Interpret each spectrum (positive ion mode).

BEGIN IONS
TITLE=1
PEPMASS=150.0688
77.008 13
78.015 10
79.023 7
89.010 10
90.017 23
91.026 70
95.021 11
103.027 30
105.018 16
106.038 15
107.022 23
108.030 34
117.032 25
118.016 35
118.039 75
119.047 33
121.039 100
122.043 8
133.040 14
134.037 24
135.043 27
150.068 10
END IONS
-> Unknown. RT = 0.6 min

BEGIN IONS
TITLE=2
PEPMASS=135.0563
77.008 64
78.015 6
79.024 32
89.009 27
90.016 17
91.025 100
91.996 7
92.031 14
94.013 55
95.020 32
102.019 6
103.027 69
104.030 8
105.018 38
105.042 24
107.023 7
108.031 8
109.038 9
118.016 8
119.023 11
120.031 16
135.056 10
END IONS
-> Unassigned. RT = 0.9 min

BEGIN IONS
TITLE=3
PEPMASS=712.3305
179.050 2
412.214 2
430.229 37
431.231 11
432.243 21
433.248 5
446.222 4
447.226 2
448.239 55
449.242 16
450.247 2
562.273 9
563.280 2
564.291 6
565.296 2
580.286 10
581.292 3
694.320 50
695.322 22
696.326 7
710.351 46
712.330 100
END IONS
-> Losses from the precursor: H2O to 694.320, C5H8O4 to 580.286. RT = 0.9 min

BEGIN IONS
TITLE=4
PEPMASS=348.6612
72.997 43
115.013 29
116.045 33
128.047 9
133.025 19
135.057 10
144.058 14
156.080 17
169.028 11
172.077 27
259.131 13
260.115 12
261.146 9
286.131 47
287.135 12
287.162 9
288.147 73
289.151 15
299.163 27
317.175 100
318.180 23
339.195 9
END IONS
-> Unassigned. RT = 1.1 min

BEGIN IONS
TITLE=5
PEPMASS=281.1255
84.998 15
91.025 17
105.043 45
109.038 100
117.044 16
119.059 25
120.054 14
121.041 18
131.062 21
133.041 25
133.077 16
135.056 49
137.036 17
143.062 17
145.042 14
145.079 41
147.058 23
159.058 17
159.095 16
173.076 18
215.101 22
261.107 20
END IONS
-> Fragments with one fitting formula: 117.044 C7H5N2+. RT = 1.2 min

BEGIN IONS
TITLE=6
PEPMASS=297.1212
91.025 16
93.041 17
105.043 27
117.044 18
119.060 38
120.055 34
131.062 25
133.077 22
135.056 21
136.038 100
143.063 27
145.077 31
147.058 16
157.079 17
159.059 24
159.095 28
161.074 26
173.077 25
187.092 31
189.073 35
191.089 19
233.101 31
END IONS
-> Fragments with one fitting formula: 120.055 C6H6N3+, 119.060 C7H7N2+, 117.044 C7H5N2+. RT = 1.2 min

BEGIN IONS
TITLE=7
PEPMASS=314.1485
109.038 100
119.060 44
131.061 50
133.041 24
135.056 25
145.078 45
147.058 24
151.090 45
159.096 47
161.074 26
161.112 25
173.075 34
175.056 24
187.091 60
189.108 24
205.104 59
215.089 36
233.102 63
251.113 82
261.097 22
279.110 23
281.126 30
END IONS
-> Losses from the precursor: H2O + NH3 to 279.110. Fragments with one fitting formula: 131.061 C8H7N2+, 119.060 C7H7N2+. RT = 1.6 min

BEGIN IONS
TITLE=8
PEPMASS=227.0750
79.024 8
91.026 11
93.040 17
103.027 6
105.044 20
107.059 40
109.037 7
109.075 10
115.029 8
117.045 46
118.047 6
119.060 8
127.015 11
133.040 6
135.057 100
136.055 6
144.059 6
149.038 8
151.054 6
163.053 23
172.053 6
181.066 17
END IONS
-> No confident match or formula. RT = 1.6 min

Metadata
Source: Cortinarius cacaocolor
Acquired on: impact HD
Material: mushroom fruiting body tissue
Setting: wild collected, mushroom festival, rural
Extract: methanol
Dataset: Mount Pisgah Mushrooms 2019 Samples
Keywords: Mushrooms, Mount Pisgah
MassIVE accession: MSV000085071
